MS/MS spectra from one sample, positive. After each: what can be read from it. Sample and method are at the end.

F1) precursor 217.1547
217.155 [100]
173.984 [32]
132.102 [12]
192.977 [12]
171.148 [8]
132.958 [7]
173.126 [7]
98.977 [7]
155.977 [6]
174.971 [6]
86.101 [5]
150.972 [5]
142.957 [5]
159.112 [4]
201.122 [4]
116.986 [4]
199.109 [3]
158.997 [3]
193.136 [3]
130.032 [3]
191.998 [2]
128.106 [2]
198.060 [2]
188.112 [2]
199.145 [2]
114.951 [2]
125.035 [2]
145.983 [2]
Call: Composition C10H21N2O3+; not identified further. This scan alone may not settle the call. RT 1.1 min.

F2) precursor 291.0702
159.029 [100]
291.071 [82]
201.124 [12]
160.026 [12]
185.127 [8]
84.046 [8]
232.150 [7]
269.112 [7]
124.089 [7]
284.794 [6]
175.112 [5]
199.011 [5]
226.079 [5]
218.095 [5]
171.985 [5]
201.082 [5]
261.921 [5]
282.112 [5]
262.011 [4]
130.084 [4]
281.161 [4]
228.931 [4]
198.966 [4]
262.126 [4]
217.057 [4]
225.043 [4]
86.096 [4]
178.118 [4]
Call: Likely Inosine, O=c1nc[nH]c2c1ncn2C1OC(CO)C(O)C1O (C10H12N4O5, [M+Na]+). This ion alone may not settle the call. Confidence 0.85. RT 1.1 min.
Peaks: 291.071: C10H12N4NaO5+ precursor; 159.029: C5H4N4NaO+

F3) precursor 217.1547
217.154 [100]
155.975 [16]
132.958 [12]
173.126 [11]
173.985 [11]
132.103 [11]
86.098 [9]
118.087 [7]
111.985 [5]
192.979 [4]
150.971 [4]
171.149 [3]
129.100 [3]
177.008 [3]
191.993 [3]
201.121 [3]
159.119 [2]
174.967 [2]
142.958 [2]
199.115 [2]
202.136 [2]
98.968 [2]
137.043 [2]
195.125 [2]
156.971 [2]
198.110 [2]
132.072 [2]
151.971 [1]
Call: Composition C10H21N2O3+; not identified further. This scan alone may not settle the call. RT 1.1 min.

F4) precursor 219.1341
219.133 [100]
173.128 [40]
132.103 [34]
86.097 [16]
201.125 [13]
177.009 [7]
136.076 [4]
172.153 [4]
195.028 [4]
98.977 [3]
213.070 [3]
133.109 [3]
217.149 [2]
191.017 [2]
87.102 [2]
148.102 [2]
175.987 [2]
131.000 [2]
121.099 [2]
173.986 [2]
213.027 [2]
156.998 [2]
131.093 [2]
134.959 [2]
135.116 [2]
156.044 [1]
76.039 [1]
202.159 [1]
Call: Ion C9H19N2O4+, likely [M+H]+ of C9H18N2O4; structure open. This scan alone may not settle the call. Confidence 0.93. RT 1.1 min.
Peaks: 219.133: C9H19N2O4+ precursor; 201.125: C9H17N2O3+; 173.128: C8H17N2O2+; 136.076: C8H10NO+; 132.103: C6H14NO2+; 86.097: C5H12N+
Possible structures for C9H18N2O4 [M+H]+ (probability): Serylleucine, CC(C)CC(NC(=O)C(N)CO)C(=O)O (0.31); Ser-Ile, CCC(C)C(NC(=O)C(N)CO)C(=O)O (0.08); none of these (0.61)

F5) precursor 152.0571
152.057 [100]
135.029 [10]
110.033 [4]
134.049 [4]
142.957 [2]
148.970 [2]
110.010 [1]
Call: Composition C5H6N5O+; not identified further. RT 1.1 min.

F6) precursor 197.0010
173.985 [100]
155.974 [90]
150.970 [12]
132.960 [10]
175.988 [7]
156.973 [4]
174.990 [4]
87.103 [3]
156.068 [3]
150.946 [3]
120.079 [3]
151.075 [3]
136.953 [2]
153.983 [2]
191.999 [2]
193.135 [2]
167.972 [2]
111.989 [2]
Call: Likely inorganic or metal-containing ion. Confidence 0.80. RT 1.1 min.

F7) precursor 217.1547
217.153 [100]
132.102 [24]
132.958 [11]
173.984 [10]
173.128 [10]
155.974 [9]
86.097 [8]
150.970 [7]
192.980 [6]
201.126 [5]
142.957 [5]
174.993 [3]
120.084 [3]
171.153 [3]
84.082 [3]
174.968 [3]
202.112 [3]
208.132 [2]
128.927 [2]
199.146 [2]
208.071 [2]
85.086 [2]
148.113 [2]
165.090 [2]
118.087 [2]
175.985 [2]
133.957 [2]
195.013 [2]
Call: By mass alone: 118.087 C5H12NO2+, 86.097 C5H12N+, 84.082 C5H10N+. RT 1.1 min.

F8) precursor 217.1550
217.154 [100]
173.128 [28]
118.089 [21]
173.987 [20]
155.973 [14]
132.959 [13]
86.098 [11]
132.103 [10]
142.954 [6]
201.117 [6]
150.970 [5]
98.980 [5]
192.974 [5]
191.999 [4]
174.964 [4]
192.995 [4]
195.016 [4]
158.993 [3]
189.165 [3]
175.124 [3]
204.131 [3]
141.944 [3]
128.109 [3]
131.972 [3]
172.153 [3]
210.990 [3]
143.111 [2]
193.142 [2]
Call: Composition C10H21N2O3+; not identified further. This scan alone may not settle the call. RT 1.2 min.

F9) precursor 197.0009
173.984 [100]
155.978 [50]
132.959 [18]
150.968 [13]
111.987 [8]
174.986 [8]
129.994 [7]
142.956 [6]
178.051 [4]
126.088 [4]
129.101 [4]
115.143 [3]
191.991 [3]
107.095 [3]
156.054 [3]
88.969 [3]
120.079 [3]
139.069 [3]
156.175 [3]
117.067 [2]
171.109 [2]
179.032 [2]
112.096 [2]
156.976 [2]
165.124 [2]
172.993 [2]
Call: Likely inorganic or metal-containing ion. Confidence 0.80. RT 1.2 min.

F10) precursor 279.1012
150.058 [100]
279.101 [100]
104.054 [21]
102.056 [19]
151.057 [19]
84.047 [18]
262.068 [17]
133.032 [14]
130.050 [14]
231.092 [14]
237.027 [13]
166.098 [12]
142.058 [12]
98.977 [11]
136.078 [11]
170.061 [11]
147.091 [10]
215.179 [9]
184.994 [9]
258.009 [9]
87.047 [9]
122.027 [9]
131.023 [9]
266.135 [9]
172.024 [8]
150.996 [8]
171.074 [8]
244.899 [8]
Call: Ion C10H19N2O5S+, likely [M+H]+ of C10H18N2O5S; structure open. Likely class: Carboxylic acids and derivatives. Confidence 0.81. RT 1.2 min.
Peaks: 279.101: C10H19N2O5S+ precursor; 172.024: C6H6NO5+; 150.058: C5H12NO2S+; 133.032: C5H9O2S+; 130.050: C5H8NO3+; 122.027: C3H8NO2S+; 104.054: C4H10NS+; 102.056: C4H8NO2+; 98.977: C3HNOS+•
Possible structures for C10H18N2O5S [M+H]+ (probability): gamma-Glutamylmethionine, CSCCC(NC(=O)CCC(N)C(=O)O)C(=O)O (0.45); Gaburedin F, CSCCC(NC(=O)NCCCC(=O)O)C(=O)O (0.03); none of these (0.52)

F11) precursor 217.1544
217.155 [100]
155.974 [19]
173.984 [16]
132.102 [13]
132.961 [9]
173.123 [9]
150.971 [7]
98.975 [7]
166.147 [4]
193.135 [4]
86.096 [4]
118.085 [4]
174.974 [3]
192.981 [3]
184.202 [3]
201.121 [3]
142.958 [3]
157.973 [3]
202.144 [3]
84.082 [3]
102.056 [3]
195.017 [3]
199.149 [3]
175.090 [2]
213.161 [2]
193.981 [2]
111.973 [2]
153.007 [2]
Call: Composition C10H21N2O3+; not identified further. This scan alone may not settle the call. RT 1.2 min.

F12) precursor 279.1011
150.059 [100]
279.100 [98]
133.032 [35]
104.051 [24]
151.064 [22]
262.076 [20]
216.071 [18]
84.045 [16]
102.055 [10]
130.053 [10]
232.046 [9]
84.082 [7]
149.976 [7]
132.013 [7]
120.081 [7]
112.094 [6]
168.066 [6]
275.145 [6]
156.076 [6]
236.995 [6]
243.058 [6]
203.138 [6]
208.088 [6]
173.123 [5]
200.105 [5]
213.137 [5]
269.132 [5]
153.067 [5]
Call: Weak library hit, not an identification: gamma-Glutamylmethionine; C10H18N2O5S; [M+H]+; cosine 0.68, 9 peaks. Formula candidates: C10H19N2O5S+, score 0.62. The first would be C10H18N2O5S as [M+H]+. Assuming C10H19N2O5S+: fragment formulas: 262.076 C10H16NO5S+, 168.066 C8H10NO3+, 150.059 C5H12NO2S+, 133.032 C5H9O2S+, 120.081 C8H10N+, 102.055 C4H8NO2+, 84.082 C5H10N+, 84.045 C4H6NO+. Neutral losses: NH3 to 262.076, C5H7NO3 to 150.059. RT 1.2 min.

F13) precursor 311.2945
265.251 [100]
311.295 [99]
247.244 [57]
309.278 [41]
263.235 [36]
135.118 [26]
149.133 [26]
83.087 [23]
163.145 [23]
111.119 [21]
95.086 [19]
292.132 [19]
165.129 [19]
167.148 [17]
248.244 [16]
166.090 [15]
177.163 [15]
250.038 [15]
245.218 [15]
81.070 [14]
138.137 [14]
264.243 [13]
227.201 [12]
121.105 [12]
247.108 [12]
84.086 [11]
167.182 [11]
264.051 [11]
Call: Composition C20H39O2+; not identified further. RT 1.2 min.

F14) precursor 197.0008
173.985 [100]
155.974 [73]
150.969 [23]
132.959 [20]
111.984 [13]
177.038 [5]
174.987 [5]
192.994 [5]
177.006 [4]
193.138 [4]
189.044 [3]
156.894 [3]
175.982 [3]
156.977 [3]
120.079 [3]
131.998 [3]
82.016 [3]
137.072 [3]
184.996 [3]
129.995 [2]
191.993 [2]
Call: Likely inorganic or metal-containing ion. Confidence 0.80. RT 1.2 min.

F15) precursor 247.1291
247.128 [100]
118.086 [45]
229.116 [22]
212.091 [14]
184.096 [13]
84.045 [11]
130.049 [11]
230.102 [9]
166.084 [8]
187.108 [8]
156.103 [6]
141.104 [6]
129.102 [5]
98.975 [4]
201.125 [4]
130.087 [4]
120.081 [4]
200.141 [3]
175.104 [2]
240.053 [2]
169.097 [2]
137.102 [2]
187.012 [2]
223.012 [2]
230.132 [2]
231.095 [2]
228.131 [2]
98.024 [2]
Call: Ion C10H19N2O5+, likely [M+H]+ of C10H18N2O5; structure open. This scan alone may not settle the call. Confidence 0.88. RT 1.2 min.
Peaks: 247.128: C10H19N2O5+ precursor; 230.102: C10H16NO5+; 201.125: C9H17N2O3+; 187.108: C8H15N2O3+; 169.097: C8H13N2O2+; 156.103: C8H14NO2+; 130.087: C6H12NO2+; 129.102: C6H13N2O+; 120.081: C8H10N+; 118.086: C5H12NO2+; 98.024: C4H4NO2+; 84.045: C4H6NO+
Possible structures for C10H18N2O5 [M+H]+ (probability): gamma-glutamylvaline, CC(C)C(NC(=O)CCC(N)C(=O)O)C(=O)O (0.34); 2-amino-5-[[(1S)-1-carboxybutyl]amino]-5-oxopentanoic acid, CCCC(NC(=O)CCC(N)C(=O)O)C(=O)O (0.14); none of these (0.52)

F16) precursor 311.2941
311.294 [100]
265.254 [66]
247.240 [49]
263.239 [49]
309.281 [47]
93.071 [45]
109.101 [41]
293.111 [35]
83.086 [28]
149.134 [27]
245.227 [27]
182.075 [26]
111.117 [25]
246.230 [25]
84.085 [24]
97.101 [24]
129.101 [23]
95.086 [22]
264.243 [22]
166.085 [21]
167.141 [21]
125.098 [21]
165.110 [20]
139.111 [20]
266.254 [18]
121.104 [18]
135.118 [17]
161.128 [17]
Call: Neutral losses: C2H6O to 265.254. By mass alone: 111.117 C8H15+, 109.101 C8H13+, 97.101 C7H13+, 95.086 C7H11+, 93.071 C7H9+, 83.086 C6H11+. RT 1.2 min.

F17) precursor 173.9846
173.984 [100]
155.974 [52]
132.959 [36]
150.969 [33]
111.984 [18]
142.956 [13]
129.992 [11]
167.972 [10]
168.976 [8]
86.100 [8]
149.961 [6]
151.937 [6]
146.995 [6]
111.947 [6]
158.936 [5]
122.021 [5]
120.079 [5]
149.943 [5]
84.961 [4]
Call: Likely inorganic or metal-containing ion. Confidence 0.80. RT 1.2 min.

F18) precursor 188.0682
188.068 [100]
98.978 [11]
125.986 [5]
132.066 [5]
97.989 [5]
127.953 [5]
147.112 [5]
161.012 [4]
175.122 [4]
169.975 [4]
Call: Tentative composition C9H11NNaO2+. This ion alone may not settle the call. RT 1.2 min.

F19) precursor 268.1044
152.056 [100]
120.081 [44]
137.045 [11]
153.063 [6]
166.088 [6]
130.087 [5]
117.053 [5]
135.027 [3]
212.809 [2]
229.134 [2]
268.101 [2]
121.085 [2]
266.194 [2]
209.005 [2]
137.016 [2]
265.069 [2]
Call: Tentatively 2'-Deoxyguanosine, N=c1nc(O)c2ncn(C3CC(O)C(CO)O3)c2[nH]1 (C10H13N5O4, [M+H]+). Likely class: Purine nucleosides. Confidence 0.57. RT 1.2 min.
Peaks: 152.056: C5H6N5O+; 137.045: C5H5N4O+; 130.087: C6H12NO2+; 120.081: C8H10N+
Possible structures for C10H13N5O4 [M+H]+ (probability): 2'-Deoxyguanosine, N=c1nc(O)c2ncn(C3CC(O)C(CO)O3)c2[nH]1 (0.57); Nc1nc(=O)c2ncn(C3OC(CO)CC3O)c2[nH]1 (0.04); none of these (0.39)

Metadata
Species: Mus musculus
Acquired on: maXis
Run details: genotype: wild type; health: NASH, obesity, HCC; extract: ethanol-water (9:1); antibiotics: none; method: reverse phase C18, ESI positive, maXis Impact HD; time: 11 months; strain: C57Bl/6; treatment: high-fat diet; material: feces
Study: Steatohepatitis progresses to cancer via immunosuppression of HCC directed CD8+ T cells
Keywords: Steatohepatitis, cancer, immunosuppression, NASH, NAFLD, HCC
